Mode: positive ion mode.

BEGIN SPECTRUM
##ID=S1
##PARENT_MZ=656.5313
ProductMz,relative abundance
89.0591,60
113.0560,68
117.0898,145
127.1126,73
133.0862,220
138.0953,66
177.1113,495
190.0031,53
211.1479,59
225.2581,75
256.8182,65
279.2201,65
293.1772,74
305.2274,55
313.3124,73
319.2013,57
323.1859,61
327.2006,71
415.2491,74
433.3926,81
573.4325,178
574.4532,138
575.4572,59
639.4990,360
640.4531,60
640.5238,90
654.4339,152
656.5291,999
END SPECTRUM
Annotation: Likely formula C34H70O10 ([M+NH4]+, ion C34H74NO10+). (p = 0.75). RT = 7.7 min.
Candidates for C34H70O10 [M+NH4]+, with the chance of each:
  CCCCCCCCCCCCCCCCOCCOCCOCCOCCOCCOCCOCCOCCOCCO (0.19)
  CC(C)(C)OCCCCCCCCCCCCCCOCCOCCOCCOCCOCCOCCOCCOCCO (0.05)
  CCCCCCCCOCCOCCOCCOCCOCCOCCOCCOCCOCCOCCCCCCCC (0.03)
  none of these (0.73)

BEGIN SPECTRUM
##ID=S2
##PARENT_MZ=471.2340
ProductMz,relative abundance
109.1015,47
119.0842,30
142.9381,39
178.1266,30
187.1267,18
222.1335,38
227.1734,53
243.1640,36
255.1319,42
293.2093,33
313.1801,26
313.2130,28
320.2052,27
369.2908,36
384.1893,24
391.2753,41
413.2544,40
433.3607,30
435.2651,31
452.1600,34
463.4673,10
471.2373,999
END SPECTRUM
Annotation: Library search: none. Formula: undetermined. Neutral losses: SO3 to 391.2753. Small ions: 109.1015 C8H13+. RT = 6.7 min

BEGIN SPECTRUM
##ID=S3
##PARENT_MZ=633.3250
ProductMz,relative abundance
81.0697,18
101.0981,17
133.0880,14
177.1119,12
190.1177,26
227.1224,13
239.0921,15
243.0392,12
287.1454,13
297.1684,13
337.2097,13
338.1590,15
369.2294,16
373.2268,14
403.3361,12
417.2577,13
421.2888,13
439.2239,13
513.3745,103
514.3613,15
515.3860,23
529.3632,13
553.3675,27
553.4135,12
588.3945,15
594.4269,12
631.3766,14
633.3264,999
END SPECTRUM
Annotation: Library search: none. Formula: undetermined. Neutral losses: SO3 to 553.3675. Small ions: 81.0697 C6H9+. RT = 6.5 min

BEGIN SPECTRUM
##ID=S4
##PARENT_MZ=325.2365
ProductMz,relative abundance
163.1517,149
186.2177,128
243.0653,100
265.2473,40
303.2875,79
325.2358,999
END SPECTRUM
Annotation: Tentative composition C17H34NaO4+. A better scan would help confirm this. RT = 6.5 min

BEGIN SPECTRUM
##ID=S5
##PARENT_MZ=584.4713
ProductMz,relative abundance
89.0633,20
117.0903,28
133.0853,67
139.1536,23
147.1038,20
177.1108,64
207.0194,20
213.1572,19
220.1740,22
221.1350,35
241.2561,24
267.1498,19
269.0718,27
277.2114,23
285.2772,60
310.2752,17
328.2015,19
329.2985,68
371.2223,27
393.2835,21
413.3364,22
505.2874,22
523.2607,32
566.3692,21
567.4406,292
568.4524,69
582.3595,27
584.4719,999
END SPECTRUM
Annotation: Tentative composition C30H66NO9+. RT = 7.2 min

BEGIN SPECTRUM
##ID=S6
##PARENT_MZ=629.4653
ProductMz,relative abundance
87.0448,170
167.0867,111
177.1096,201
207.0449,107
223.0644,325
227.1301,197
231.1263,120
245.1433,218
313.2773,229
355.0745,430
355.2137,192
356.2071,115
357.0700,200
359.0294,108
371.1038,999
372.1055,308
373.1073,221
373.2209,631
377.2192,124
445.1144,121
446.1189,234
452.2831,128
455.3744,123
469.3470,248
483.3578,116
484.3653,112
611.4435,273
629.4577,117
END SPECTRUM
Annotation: Tentative composition C35H65O9+. A better scan would help confirm this. Some main peaks are unassigned, so the spectrum may be mixed. RT = 8.0 min

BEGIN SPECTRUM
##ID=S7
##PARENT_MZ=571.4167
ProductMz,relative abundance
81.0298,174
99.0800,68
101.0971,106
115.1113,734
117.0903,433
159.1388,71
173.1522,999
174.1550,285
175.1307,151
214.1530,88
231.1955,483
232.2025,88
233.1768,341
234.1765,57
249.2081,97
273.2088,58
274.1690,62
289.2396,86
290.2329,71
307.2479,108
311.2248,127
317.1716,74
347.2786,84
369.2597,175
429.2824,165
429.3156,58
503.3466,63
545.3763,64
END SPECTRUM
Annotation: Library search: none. Formula: undetermined. Small ions: 159.1388 C9H19O2+, 101.0971 C6H13O+. RT = 8.3 min

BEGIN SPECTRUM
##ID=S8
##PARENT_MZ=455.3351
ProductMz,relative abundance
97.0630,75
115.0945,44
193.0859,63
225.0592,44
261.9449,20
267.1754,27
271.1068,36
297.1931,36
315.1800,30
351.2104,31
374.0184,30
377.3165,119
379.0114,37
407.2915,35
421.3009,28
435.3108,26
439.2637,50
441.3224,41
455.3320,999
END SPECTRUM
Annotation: Tentative composition C24H48NaO6+. Another ion of the same compound would help confirm this. RT = 6.4 min

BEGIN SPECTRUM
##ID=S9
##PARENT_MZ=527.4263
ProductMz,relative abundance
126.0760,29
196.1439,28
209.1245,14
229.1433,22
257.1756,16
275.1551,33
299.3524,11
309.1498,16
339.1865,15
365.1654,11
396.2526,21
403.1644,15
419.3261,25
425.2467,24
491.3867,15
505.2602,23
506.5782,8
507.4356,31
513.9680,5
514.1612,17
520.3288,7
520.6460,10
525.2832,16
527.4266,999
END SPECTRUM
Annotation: Tentative composition C29H60NaO6+. Another ion of the same compound would help confirm this. RT = 8.5 min

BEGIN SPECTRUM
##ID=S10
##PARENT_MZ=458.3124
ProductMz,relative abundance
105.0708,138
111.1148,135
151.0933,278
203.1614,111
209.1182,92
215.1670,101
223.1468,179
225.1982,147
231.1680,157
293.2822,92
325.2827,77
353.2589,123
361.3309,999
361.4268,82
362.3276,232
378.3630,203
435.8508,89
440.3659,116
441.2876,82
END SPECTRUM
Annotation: Tentative composition C21H48NO7S+. Class: Organic sulfuric acids and derivatives. A better scan would help confirm this. (p = 0.77). RT = 7.1 min

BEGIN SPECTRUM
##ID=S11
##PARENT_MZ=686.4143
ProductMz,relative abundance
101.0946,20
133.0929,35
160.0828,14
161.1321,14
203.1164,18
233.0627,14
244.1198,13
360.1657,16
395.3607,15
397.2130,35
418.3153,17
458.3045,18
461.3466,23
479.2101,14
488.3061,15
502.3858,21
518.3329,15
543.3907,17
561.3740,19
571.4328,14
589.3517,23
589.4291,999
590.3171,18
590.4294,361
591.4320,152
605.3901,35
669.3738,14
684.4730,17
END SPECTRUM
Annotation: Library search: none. Ranked ion formulas (unconfirmed): C32H64NO12S+ 0.11. RT = 6.9 min

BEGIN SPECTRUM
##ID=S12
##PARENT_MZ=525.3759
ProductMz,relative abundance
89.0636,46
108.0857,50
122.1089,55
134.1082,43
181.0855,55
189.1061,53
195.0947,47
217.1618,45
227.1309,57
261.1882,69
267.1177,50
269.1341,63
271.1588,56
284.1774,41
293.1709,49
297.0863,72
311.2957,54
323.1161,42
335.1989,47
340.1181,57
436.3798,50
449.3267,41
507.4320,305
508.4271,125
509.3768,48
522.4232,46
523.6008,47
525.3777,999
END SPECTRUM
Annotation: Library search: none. Formula: undetermined. RT = 7.8 min

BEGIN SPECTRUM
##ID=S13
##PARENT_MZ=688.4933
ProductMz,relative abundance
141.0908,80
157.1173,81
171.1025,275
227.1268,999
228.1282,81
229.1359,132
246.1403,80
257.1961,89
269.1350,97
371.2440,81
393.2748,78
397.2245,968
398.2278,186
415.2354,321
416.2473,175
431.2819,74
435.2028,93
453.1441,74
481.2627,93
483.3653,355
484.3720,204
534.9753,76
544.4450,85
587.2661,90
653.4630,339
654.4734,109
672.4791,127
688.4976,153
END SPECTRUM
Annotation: Tentative composition C37H70NO10+. RT = 8.1 min

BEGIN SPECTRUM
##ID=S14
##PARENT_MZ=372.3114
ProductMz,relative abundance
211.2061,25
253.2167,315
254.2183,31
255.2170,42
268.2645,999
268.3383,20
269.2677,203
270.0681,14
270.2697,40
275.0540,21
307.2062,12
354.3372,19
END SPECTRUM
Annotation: Tentative composition C21H42NO4+. (p = 0.60). RT = 5.3 min

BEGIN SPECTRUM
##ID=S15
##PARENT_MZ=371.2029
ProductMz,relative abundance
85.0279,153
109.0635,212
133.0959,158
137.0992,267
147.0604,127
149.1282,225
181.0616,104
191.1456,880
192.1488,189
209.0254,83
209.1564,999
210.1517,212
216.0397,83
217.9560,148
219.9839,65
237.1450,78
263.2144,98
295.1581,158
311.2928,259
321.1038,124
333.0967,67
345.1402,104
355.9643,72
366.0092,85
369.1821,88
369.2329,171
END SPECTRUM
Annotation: The ion is C19H31O7+. A better scan would help confirm this. Some main peaks are unassigned, so the spectrum may be mixed. RT = 3.2 min

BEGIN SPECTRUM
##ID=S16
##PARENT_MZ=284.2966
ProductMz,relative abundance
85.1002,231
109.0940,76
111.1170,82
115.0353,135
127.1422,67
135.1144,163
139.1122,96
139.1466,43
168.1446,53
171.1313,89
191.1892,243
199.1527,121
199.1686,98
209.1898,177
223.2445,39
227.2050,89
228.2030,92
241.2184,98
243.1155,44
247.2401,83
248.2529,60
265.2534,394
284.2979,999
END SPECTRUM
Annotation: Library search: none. Formula: undetermined. Small ions: 111.1170 C8H15+. RT = 7.7 min

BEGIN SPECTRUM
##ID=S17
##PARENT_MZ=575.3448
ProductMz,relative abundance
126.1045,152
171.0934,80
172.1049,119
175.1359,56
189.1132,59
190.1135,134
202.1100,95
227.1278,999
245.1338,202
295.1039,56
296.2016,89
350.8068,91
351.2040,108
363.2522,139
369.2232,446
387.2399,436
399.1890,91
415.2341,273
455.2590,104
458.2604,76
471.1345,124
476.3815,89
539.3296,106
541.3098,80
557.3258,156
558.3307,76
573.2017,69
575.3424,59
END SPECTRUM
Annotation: Likely formula C29H50O11 ([M+H]+, ion C29H51O11+). A better scan would help confirm this. (p = 0.88). RT = 5.2 min

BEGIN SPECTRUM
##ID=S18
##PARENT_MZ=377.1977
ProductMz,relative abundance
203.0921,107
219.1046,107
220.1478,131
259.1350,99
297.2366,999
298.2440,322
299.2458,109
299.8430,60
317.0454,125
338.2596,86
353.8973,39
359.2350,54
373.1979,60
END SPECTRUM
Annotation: Tentative composition C16H34NaO6S+. A better scan would help confirm this. Some main peaks are unassigned, so the spectrum may be mixed. RT = 5.9 min

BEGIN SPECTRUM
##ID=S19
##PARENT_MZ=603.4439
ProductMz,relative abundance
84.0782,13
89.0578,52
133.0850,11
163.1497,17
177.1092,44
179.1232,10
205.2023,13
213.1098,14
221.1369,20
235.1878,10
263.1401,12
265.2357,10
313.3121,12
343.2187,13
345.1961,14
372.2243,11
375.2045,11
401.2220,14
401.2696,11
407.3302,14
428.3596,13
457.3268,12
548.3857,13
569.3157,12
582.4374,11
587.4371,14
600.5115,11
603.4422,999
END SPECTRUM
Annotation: Tentative composition C31H64NaO9+. Another ion of the same compound would help confirm this. RT = 7.5 min

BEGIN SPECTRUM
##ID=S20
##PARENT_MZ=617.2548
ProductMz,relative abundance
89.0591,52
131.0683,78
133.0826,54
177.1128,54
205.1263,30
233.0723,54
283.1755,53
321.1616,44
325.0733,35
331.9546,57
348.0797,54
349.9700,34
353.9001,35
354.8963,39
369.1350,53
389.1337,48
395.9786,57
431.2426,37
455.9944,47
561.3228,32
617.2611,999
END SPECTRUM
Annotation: Tentative composition C30H42NaO12+. A better scan would help confirm this. RT = 3.7 min

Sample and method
Source: Homo sapiens
Mass spectrometer: maXis
Preparation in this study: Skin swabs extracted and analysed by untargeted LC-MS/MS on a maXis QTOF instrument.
Clinical group: healthy
Material: skin swab
Project: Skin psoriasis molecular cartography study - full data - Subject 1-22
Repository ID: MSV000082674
